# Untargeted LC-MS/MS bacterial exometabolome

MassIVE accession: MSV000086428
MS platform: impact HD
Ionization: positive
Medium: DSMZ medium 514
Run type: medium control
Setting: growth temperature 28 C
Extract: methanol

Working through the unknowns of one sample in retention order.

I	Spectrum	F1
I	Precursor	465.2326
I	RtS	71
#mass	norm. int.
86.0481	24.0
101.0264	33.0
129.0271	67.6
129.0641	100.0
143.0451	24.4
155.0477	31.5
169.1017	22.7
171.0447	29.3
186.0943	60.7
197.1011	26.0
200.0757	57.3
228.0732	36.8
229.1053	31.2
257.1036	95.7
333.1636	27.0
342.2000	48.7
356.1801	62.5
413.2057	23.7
Small ions: 169.1017 C13H13+.

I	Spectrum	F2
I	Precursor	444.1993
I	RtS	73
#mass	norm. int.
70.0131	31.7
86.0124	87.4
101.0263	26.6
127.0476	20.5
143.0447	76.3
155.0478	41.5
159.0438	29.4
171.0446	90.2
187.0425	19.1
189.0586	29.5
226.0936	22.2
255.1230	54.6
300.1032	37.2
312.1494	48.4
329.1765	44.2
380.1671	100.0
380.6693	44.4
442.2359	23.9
Ranked ion formulas (unconfirmed): C19H30N3O9+ (76% of fragment height).

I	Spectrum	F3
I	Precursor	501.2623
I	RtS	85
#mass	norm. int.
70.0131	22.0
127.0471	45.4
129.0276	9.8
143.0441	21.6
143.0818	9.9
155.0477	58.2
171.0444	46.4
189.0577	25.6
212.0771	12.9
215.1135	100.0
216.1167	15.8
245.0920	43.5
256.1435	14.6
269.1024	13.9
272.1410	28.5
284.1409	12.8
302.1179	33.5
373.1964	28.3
Small ions: 143.0441 C5H7N2O3+.

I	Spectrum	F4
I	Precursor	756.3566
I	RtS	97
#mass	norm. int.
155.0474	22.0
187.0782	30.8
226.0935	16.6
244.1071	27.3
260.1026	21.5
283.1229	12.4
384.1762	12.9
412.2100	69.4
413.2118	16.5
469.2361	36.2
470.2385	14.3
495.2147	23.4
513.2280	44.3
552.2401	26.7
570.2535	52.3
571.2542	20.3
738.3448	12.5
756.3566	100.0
Losses from the precursor: H2O to 738.3448. Ranked ion formulas (unconfirmed): C35H54N3O15+ (94% of fragment height).

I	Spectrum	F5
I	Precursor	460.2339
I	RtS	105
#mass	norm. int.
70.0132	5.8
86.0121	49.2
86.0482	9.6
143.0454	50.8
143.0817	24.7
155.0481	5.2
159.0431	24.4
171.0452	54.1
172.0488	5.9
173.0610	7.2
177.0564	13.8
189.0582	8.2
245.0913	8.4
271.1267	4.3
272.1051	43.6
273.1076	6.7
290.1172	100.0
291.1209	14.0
Unassigned.

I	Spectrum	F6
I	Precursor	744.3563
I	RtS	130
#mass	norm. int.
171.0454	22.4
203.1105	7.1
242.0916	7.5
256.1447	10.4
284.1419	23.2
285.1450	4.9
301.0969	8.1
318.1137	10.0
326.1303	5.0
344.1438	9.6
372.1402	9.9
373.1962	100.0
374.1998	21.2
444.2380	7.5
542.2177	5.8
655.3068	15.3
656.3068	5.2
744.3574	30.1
Ranked ion formulas (unconfirmed): C34H54N3O15+ (93% of fragment height).

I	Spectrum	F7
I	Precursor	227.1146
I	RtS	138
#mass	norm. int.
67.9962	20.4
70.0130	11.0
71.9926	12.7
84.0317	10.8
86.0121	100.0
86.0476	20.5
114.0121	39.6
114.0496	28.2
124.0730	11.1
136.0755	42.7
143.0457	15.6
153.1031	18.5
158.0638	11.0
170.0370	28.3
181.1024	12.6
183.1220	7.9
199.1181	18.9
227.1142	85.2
Losses from the precursor: CO to 199.1181. Small ions: 153.1031 C8H13N2O+.

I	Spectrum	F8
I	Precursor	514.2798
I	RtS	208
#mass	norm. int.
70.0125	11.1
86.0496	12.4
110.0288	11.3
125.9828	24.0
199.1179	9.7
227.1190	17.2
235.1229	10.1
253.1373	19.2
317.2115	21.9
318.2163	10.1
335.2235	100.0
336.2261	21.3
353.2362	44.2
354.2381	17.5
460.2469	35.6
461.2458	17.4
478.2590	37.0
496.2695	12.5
Losses from the precursor: H2O to 496.2695, 2 H2O to 478.2590, 3 H2O to 460.2469.

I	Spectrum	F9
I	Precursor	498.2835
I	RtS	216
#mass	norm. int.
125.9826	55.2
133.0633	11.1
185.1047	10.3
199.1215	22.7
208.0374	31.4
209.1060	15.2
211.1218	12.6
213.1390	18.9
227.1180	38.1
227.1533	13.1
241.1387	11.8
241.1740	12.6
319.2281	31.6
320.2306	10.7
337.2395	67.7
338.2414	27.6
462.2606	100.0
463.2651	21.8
A weak lead: LPS 16:0, C22H44NO9P, [M+H]+. The call may need more than this one scan. Confidence 0.60.
Annotated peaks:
462.2606 C22H41NO7P+
337.2395 C20H33O4+
319.2281 C20H31O3+
208.0374 C6H11NO5P+
125.9826 C4NO4+

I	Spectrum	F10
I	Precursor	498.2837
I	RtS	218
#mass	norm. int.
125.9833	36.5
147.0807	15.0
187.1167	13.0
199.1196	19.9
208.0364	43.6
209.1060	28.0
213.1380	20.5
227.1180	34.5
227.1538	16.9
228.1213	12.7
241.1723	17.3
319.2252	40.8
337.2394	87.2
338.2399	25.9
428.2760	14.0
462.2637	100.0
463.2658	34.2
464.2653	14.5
Losses from the precursor: 2 H2O to 462.2637. Ranked ion formulas (unconfirmed): C24H40N3O8+ (89% of fragment height).

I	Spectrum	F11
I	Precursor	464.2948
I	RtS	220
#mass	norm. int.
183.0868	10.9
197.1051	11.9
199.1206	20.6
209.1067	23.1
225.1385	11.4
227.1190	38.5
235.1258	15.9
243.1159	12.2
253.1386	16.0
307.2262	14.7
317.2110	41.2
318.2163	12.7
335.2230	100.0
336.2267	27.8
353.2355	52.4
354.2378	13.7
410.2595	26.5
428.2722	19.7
Losses from the precursor: 2 H2O to 428.2722, 3 H2O to 410.2595. Ranked ion formulas (unconfirmed): C25H42N3O3S+ (96% of fragment height).

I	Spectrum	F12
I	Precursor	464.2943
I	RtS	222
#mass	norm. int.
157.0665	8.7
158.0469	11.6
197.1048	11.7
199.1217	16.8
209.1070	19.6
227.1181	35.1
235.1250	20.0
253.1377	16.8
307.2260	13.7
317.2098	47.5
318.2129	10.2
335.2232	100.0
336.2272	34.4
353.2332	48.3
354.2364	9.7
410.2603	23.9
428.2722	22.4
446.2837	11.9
Losses from the precursor: H2O to 446.2837, 2 H2O to 428.2722, 3 H2O to 410.2603. Ranked ion formulas (unconfirmed): C25H42N3O3S+ (97% of fragment height).

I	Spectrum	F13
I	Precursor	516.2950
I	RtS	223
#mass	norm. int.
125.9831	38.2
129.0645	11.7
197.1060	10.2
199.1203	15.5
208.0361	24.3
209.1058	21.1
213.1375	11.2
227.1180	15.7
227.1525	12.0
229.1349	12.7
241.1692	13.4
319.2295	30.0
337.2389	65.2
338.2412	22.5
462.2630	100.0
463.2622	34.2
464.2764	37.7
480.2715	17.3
Losses from the precursor: 2 H2O to 480.2715, 3 H2O to 462.2630.

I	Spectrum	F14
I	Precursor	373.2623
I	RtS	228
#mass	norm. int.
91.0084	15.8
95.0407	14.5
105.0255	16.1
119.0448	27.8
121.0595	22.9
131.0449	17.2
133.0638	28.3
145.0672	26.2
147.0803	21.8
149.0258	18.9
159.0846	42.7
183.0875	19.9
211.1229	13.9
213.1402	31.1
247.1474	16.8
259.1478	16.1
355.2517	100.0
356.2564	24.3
Losses from the precursor: H2O to 355.2517.

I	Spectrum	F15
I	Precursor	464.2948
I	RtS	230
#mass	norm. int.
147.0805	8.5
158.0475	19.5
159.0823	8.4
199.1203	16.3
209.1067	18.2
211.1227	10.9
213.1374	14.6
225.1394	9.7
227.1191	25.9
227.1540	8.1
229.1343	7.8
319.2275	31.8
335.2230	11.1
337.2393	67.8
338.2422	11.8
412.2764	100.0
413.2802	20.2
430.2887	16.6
Ranked ion formulas (unconfirmed): C25H42N3O3S+ (100% of fragment height).

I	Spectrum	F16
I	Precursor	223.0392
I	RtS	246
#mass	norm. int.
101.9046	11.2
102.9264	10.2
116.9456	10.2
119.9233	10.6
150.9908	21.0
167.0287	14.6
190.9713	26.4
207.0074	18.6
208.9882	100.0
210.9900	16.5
Reads as inorganic or metal-containing ion. A better scan would help confirm this. Confidence 0.78.

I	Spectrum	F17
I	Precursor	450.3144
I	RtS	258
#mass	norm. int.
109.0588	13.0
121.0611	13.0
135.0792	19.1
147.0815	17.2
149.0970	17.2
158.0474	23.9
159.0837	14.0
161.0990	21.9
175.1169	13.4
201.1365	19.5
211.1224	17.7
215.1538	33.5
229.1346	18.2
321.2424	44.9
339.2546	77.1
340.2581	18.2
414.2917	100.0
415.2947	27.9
Losses from the precursor: 2 H2O to 414.2917. Small ions: 149.0970 C10H13O+.

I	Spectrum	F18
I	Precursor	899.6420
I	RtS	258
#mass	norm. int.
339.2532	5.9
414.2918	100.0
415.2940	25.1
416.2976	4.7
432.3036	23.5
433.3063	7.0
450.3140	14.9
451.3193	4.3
Ion formula probably C52H87N2O10+. Another ion of the same compound would help confirm this. Confidence 0.84.
Annotated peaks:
450.3140 C33H40N+
339.2532 C20H35O4+

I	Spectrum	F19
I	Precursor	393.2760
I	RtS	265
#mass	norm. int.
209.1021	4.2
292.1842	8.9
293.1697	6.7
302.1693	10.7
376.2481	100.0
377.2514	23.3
Losses from the precursor: NH3 to 376.2481. Ranked ion formulas (unconfirmed): C22H37N2O4+ (49% of fragment height).

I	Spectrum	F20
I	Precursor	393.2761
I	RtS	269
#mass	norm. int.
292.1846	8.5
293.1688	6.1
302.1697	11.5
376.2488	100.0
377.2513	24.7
Losses from the precursor: NH3 to 376.2488. Ranked ion formulas (unconfirmed): C22H37N2O4+ (51% of fragment height).

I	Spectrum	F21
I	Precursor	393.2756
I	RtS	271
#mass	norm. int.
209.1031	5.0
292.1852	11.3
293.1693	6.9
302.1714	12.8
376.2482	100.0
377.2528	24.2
Losses from the precursor: NH3 to 376.2482. Ranked ion formulas (unconfirmed): C22H37N2O4+ (57% of fragment height).

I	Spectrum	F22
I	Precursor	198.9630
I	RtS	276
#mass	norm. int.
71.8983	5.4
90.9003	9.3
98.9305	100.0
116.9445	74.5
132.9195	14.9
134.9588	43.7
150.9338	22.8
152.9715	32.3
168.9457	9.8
Reads as inorganic or metal-containing ion. Confidence 0.80.

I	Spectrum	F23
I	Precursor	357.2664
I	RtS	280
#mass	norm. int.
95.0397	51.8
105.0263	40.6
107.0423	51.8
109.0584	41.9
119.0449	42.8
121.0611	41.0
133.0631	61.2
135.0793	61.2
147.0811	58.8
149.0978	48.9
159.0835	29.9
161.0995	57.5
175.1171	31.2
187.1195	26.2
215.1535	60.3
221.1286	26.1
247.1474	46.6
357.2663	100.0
No annotation.

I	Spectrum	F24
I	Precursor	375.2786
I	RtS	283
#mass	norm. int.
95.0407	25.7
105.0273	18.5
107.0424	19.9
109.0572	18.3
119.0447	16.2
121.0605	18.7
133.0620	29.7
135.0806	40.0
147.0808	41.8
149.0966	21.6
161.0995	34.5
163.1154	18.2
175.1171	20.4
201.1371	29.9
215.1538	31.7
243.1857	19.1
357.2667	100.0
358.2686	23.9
Losses from the precursor: H2O to 357.2667.

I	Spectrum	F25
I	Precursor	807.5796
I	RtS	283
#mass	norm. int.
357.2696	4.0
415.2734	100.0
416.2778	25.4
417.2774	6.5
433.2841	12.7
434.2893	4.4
Ion formula probably C48H80NaO8+. Much of the strong signal is not assigned to this ion.
